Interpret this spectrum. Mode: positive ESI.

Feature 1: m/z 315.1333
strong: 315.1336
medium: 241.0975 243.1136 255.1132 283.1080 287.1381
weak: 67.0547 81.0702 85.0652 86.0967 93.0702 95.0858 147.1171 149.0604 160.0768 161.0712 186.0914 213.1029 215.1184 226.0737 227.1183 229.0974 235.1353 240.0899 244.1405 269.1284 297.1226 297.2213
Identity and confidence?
Likely metal adduct ion. Confidence 0.56. Observed at 4.0 min.
